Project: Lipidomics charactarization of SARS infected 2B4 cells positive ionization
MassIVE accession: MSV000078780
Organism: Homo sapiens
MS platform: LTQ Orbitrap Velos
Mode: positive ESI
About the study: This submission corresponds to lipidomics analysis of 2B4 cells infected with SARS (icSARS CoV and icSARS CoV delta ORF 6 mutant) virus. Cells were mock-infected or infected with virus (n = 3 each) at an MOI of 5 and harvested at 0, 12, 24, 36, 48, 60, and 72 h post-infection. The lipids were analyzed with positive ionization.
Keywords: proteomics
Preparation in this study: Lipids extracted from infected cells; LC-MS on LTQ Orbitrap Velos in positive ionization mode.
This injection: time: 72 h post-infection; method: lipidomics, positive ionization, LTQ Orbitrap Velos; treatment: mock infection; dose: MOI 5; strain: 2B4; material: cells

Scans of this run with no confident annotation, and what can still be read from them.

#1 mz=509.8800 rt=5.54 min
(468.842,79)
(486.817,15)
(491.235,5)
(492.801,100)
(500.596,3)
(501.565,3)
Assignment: Reads as inorganic or metal-containing ion. This scan alone may not settle the call. (p = 0.72)

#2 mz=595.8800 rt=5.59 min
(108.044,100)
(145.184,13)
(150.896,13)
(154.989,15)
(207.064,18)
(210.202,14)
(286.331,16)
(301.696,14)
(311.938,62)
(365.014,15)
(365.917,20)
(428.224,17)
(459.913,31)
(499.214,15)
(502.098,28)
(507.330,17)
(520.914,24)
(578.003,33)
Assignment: Reads as inorganic or metal-containing ion. This scan alone may not settle the call. (p = 0.73)

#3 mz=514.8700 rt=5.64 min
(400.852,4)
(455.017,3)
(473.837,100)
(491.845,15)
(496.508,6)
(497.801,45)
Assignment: Reads as inorganic or metal-containing ion. (p = 0.65)

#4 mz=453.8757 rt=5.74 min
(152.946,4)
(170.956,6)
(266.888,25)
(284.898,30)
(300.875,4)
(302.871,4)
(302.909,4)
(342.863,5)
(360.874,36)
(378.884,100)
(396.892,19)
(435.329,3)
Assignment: Reads as inorganic or metal-containing ion. (p = 0.80)

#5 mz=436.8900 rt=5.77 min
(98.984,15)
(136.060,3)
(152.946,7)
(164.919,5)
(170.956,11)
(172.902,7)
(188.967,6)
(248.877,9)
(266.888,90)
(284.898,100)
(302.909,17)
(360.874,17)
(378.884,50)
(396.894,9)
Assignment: Reads as inorganic or metal-containing ion. (p = 0.80)

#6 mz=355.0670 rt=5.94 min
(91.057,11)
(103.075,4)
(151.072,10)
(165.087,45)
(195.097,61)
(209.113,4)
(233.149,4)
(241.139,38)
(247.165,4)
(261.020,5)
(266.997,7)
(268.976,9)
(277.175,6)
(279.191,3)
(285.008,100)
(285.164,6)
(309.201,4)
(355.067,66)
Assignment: Reads as siloxane background ion. (p = 0.95)

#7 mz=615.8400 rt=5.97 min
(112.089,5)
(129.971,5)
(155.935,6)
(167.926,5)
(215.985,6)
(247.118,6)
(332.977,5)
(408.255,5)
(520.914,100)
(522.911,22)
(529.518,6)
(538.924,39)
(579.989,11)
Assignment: Reads as inorganic or metal-containing ion. (p = 0.80)

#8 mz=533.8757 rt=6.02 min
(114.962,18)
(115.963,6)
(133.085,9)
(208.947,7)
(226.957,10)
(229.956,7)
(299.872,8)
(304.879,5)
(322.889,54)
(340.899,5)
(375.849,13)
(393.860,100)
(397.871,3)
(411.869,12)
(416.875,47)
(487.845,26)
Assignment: Reads as inorganic or metal-containing ion. (p = 0.80)

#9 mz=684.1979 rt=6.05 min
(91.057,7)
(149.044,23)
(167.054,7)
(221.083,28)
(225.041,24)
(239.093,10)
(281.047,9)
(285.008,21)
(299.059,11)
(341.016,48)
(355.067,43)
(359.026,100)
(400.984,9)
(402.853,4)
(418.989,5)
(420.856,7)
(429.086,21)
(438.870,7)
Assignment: Reads as siloxane background ion. (p = 0.95)

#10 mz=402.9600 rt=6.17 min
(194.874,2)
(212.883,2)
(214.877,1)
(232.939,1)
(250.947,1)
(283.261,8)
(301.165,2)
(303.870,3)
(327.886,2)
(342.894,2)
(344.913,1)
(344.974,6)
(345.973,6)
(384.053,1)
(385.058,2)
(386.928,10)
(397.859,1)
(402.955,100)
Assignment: Reads as inorganic or metal-containing ion. (p = 0.80)

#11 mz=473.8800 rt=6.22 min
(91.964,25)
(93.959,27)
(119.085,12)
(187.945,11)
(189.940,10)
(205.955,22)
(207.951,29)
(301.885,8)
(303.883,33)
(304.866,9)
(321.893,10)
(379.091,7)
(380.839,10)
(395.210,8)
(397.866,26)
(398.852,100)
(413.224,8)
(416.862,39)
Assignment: Reads as inorganic or metal-containing ion. (p = 0.80)

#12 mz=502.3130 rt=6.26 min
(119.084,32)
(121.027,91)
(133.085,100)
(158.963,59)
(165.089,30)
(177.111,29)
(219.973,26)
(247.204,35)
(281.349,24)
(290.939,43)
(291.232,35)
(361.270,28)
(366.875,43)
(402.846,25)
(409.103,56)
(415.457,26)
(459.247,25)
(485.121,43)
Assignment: Ion formula probably C29H44NO6+. Some main peaks are unassigned, so the spectrum may be mixed.

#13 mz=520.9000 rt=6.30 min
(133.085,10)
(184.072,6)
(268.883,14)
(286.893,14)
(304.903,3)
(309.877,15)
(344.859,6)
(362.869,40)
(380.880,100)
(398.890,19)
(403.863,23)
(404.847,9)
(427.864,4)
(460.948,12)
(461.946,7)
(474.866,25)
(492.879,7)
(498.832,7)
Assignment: Reads as inorganic or metal-containing ion. (p = 0.80)

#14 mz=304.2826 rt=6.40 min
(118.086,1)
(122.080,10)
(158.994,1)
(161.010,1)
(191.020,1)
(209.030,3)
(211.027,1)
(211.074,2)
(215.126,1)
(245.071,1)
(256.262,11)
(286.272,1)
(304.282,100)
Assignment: Neutral losses: H2O to 286.272. [M+H]+ of C17H37NO3; a weak lead is N,N-bis(2-hydroxyethyl)tridecan-1-amine oxide, CCCCCCCCCCCCC[N+]([O-])(CCO)CCO or something close to it. (p = 0.51).
Structure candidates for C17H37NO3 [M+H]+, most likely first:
  N,N-bis(2-hydroxyethyl)tridecan-1-amine oxide, CCCCCCCCCCCCC[N+]([O-])(CCO)CCO (0.38)
  not listed (0.62)

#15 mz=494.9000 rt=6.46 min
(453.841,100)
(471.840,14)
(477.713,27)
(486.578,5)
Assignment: Reads as inorganic or metal-containing ion. (p = 0.80)

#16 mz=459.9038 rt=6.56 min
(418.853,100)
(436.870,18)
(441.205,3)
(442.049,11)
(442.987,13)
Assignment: Reads as inorganic or metal-containing ion. (p = 0.80)

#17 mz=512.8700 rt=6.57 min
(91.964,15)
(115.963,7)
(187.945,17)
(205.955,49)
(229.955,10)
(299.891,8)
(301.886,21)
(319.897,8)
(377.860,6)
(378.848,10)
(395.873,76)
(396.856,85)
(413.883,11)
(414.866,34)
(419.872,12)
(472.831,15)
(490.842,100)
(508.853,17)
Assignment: Reads as inorganic or metal-containing ion. (p = 0.80)

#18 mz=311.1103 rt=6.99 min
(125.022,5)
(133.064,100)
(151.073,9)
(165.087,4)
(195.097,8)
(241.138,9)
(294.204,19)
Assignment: Ion formula probably C16H15N4O3+. This scan alone may not settle the call. (p = 0.58)

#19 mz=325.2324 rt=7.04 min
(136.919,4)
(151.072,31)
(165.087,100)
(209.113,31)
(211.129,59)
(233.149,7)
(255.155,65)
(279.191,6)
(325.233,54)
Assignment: No confident formula. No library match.

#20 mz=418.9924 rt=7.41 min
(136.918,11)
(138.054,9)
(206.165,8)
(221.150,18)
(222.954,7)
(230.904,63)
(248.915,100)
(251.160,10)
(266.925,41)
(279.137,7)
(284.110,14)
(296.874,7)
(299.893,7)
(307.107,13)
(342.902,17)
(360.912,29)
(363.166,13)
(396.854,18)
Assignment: Reads as inorganic or metal-containing ion. (p = 0.80)

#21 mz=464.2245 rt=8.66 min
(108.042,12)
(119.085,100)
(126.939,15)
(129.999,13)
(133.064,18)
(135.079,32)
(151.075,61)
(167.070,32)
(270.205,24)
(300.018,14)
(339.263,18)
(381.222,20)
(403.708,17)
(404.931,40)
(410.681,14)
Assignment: Ion formula probably C24H34NO8+. (p = 0.81)

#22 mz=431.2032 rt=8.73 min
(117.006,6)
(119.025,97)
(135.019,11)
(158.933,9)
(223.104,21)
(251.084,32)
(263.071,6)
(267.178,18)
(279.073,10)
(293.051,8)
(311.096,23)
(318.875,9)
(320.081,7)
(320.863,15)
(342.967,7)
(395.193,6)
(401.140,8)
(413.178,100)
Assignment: Ion formula probably C24H31O7+. This scan alone may not settle the call. Some main peaks are unassigned, so the spectrum may be mixed.

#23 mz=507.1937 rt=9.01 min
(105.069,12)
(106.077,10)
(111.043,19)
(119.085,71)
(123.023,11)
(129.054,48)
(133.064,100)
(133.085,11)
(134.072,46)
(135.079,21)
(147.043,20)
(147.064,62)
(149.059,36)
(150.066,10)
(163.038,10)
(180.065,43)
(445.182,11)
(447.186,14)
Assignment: Low-mass fragments fit 119.085 C9H11+, 105.069 C8H9+. Ranked ion formulas (unconfirmed): C24H31N2O10+, score 0.11. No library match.

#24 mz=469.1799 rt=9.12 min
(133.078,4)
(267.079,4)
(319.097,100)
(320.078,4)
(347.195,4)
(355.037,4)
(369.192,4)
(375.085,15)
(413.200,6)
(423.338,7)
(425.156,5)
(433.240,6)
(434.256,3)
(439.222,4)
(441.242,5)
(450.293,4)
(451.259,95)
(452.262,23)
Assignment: Ion formula probably C24H30NaO8+. This scan alone may not settle the call.

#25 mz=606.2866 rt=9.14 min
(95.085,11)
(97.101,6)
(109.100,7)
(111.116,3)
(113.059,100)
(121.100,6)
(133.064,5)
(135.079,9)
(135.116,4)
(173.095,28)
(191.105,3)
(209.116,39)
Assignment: C31H44NO11+; most likely C31H40O11 as [M+NH4]+. No structure assigned. (p = 0.80)
